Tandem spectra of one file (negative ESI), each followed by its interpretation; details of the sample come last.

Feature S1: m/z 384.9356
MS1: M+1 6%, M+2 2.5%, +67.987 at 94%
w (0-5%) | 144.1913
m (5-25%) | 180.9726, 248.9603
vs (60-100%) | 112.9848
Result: Reads as salt cluster ion (C6O6F9Na2-). RT = 150 s Energy setting: 57.

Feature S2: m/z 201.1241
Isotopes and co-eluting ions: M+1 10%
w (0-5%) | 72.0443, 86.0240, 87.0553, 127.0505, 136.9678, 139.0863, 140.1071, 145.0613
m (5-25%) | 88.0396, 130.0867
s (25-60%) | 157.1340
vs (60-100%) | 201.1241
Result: Likely Ala-Leu, CC(C)CC(NC(=O)C(C)N)C(=O)O or a close isomer (C9H18N2O3, [M-H]-). Class: Carboxylic acids and derivatives. RT = 149 s Energy setting: 57.
Fragment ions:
201.1241 precursor
157.1340 C8H17N2O- (CO2 lost)
145.0613 C5H9N2O3- (C4H8 lost)
140.1071 C8H14NO- (CH3NO2 lost)
139.0863 C7H11N2O- (C2H6O2 lost)
130.0867 C6H12NO2- (C3H5NO lost)
127.0505 C5H7N2O2- (C4H10O lost)
88.0396 C3H6NO2-
87.0553 C3H7N2O-
86.0240 C3H4NO2-
72.0443 C3H6NO-
Ranked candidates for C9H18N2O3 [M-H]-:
81% Ala-Leu, CC(C)CC(NC(=O)C(C)N)C(=O)O
3% Ala-Ile, CCC(C)C(NC(=O)C(C)N)C(=O)O
16% not listed

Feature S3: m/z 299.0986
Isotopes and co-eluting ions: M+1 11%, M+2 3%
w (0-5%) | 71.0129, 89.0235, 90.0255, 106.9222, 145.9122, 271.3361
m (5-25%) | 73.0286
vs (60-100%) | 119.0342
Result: Ion formula probably C10H19O10-. This ion alone may not settle the call. RT = 148 s Energy setting: 57.
Fragment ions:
119.0342 C4H7O4-
73.0286 C3H5O2-

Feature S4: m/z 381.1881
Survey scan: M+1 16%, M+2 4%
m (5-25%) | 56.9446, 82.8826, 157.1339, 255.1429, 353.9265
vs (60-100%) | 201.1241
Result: Mass differences fit C6H12O6 to 201.1241. RT = 149 s Energy setting: 57.

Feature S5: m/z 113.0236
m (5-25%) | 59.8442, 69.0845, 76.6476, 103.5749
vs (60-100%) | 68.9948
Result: Ion formula C5H5O3-; adduct and structure open. A better scan would help confirm this. Some main peaks are unassigned, so the spectrum may be mixed. The spectrum may be mixed. RT = 150 s Energy setting: 57.

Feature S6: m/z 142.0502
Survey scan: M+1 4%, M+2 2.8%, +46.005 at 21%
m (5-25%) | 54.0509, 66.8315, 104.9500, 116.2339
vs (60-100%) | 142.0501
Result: Ion formula probably C6H8NO3-. This ion alone may not settle the call. RT = 149 s Energy setting: 57.

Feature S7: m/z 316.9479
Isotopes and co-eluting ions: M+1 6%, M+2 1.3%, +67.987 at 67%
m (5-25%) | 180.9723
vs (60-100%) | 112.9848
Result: Reads as salt cluster ion (C5H5O10Na4-). RT = 150 s Energy setting: 57.

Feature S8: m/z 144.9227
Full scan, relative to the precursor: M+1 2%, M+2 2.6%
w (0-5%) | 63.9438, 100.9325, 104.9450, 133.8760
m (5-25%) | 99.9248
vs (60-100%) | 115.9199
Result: Reads as iron adduct ion (FeC2HO4-). A better scan would help confirm this. RT = 150 s Energy setting: 57.

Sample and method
Acquired on: Thermo Q Exactive HF hybrid Orbitrap
Run type: medium control
Dose: 20 µM
Medium: Brain Heart Infusion
Material: bacterial growth medium
This injection: sample source: bacterial growth media; factor: Amoxapine
Data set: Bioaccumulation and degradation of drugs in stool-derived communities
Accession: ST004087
